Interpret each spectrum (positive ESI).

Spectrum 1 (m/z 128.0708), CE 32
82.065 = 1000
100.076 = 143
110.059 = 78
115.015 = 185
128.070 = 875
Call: Likely formula C6H9NO2 ([M+H]+, ion C6H10NO2+). Class: Carboxylic acids and derivatives. The spectrum may be mixed. RT 6.0 min.
Peaks: 128.070 C6H10NO2+ (precursor); 100.076 C5H10NO+; 82.065 C5H8N+

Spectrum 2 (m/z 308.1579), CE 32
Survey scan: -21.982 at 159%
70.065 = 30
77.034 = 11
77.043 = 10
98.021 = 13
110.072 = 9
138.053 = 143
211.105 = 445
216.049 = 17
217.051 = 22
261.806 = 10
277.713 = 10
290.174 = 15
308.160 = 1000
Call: Tentative formulas, best first: C13H23N3NaO4+ 0.27. Fragments with one fitting formula: 70.065 C4H8N+. RT 6.0 min.

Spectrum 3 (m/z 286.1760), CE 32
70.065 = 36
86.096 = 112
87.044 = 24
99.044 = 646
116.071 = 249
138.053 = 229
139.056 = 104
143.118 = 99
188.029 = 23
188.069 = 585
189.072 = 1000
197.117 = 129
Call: Likely formula C13H23N3O4 ([M+H]+, ion C13H24N3O4+). The spectrum may be mixed. RT 6.1 min.

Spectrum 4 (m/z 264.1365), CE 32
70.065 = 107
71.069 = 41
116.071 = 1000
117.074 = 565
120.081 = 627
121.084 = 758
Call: Fragments with one fitting formula: 120.081 C8H10N+, 116.071 C5H10NO2+, 70.065 C4H8N+. The spectrum may be mixed. RT 6.2 min.

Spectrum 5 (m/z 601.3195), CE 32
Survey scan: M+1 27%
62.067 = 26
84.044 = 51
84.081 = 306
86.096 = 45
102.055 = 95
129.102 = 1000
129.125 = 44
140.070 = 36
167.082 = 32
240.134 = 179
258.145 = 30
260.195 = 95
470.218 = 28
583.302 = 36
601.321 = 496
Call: Likely formula C26H44N6O10 ([M+H]+, ion C26H45N6O10+). Class: Polypeptides. RT 6.0 min.
Peaks: 601.321 C26H45N6O10+ (precursor); 240.134 C11H18N3O3+; 129.102 C6H13N2O+; 102.055 C4H8NO2+; 86.096 C5H12N+; 84.081 C5H10N+; 84.044 C4H6NO+

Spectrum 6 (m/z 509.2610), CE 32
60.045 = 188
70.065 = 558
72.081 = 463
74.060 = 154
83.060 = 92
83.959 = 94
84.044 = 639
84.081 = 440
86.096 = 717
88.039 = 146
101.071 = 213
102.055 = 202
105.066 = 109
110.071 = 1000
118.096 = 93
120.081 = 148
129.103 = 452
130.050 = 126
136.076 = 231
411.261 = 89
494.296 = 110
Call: Tentative formulas, best first: C24H37N4O8+ 0.17. Fragments with one fitting formula: 136.076 C8H10NO+, 130.050 C5H8NO3+, 129.103 C6H13N2O+, 120.081 C8H10N+, 110.071 C5H8N3+, 105.066 C3H9N2O2+, 102.055 C4H8NO2+, 101.071 C4H9N2O+, 88.039 C3H6NO2+, 86.096 C5H12N+, 84.081 C5H10N+, 84.044 C4H6NO+, 74.060 C3H8NO+, 72.081 C4H10N+, 70.065 C4H8N+, 60.045 C2H6NO+. The spectrum may be mixed. RT 6.0 min.

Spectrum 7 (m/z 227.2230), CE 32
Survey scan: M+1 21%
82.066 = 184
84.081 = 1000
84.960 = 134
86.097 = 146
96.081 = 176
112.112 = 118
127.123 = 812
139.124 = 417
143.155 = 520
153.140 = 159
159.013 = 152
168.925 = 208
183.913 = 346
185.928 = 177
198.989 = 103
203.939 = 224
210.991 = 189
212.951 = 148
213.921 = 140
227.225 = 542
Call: Tentative composition C12H27N4+. RT 6.1 min.
Candidates for C12H26N4 [M+H]+, with the chance of each: 1,5,9,13-tetrazacyclohexadec-13-ene, C1=NCCCNCCCNCCCNCC1: 24%; 1,5,8,12-tetrazabicyclo[10.2.2]hexadecane, C1CNCCNCCCN2CCN(C1)CC2: 10%; 1,4,8,11-tetrazabicyclo[6.6.2]hexadecane, C1CNCCN2CCCNCCN(C1)CC2: 6%; something else: 60%
Peaks: 227.225 C12H27N4+ (precursor); 143.155 C8H19N2+; 139.124 C8H15N2+; 127.123 C7H15N2+; 112.112 C7H14N+; 96.081 C6H10N+; 86.097 C5H12N+; 84.081 C5H10N+; 82.066 C5H8N+

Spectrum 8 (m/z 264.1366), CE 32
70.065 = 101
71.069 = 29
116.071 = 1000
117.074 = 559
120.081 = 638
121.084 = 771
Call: Fragments with one fitting formula: 120.081 C8H10N+, 116.071 C5H10NO2+, 70.065 C4H8N+. The spectrum may be mixed. RT 6.1 min.

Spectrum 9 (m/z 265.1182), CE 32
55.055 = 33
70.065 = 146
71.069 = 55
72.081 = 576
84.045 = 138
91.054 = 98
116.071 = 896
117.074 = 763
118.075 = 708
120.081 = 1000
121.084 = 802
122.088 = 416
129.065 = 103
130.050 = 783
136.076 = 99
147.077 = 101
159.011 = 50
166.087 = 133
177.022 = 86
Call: [M+H]+ of C13H16N2O4; a weak lead is Phenylacetylglutamine, NC(=O)CCC(NC(=O)Cc1ccccc1)C(=O)O or something close to it. Class: Carboxylic acids and derivatives. The spectrum may be mixed. RT 5.7 min.
Candidates for C13H16N2O4 [M+H]+, with the chance of each: Phenylacetylglutamine, NC(=O)CCC(NC(=O)Cc1ccccc1)C(=O)O: 47%; something else: 53%
Peaks: 166.087 C9H12NO2+; 147.077 C5H11N2O3+; 136.076 C8H10NO+; 130.050 C5H8NO3+; 129.065 C5H9N2O2+; 120.081 C8H10N+; 116.071 C5H10NO2+; 91.054 C7H7+; 84.045 C4H6NO+; 72.081 C4H10N+; 70.065 C4H8N+

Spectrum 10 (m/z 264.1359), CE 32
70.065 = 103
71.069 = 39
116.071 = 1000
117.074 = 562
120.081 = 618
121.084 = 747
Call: Fragments with one fitting formula: 120.081 C8H10N+, 116.071 C5H10NO2+, 70.065 C4H8N+. The spectrum may be mixed. RT 6.0 min.

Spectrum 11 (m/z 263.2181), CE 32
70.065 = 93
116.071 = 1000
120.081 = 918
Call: No annotation. The spectrum may be mixed. RT 6.2 min.

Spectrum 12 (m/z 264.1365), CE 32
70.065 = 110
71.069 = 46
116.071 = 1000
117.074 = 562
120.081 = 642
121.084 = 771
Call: Fragments with one fitting formula: 120.081 C8H10N+, 116.071 C5H10NO2+, 70.065 C4H8N+. The spectrum may be mixed. RT 5.8 min.

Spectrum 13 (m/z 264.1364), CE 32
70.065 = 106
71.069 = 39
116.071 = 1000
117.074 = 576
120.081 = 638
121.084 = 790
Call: Fragments with one fitting formula: 120.081 C8H10N+, 116.071 C5H10NO2+, 70.065 C4H8N+. The spectrum may be mixed. RT 5.9 min.

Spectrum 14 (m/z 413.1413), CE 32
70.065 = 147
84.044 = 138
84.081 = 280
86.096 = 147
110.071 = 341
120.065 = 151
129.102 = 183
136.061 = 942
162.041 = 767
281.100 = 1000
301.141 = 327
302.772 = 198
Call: [M+H]+ of C15H20N6O8, probably N6-Threonylcarbamoyladenosine, CC(O)C(NC(=O)Nc1ncnc2c1ncn2C1OC(CO)C(O)C1O)C(=O)O. Class: Purine nucleosides. The spectrum may be mixed. RT 5.8 min.
Candidates for C15H20N6O8 [M+H]+, with the chance of each: N6-Threonylcarbamoyladenosine, CC(O)C(NC(=O)Nc1ncnc2c1ncn2C1OC(CO)C(O)C1O)C(=O)O: 72%; something else: 28%
Peaks: 301.141 C14H17N6O2+; 281.100 C10H13N6O4+; 162.041 C6H4N5O+; 129.102 C6H13N2O+; 120.065 C4H10NO3+; 110.071 C5H8N3+; 86.096 C5H12N+; 84.081 C5H10N+; 84.044 C4H6NO+; 70.065 C4H8N+

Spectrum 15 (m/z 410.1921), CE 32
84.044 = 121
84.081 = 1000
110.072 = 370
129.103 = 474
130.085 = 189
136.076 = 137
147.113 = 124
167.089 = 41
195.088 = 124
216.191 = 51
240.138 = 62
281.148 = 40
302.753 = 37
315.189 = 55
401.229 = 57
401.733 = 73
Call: Likely formula C19H27N3O7 ([M+H]+, ion C19H28N3O7+). A better scan would help confirm this. The spectrum may be mixed. RT 5.9 min.
Peaks: 240.138 C16H18NO+; 195.088 C10H13NO3+•; 147.113 C6H15N2O2+; 136.076 C8H10NO+; 130.085 C6H12NO2+; 129.103 C6H13N2O+; 110.072 C5H8N3+; 84.081 C5H10N+; 84.044 C4H6NO+

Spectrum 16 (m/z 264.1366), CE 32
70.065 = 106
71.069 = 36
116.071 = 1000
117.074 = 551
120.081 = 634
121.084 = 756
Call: Fragments with one fitting formula: 120.081 C8H10N+, 116.071 C5H10NO2+, 70.065 C4H8N+. The spectrum may be mixed. RT 6.3 min.

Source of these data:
Species: Homo sapiens
Instrument: Thermo Q Exactive HF-X Orbitrap
Preparation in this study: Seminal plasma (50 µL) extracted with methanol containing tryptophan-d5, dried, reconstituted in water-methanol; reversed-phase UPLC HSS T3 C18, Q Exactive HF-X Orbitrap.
Clinical group: low semen quality
Birth outcome: Live birth
Material: seminal plasma
Run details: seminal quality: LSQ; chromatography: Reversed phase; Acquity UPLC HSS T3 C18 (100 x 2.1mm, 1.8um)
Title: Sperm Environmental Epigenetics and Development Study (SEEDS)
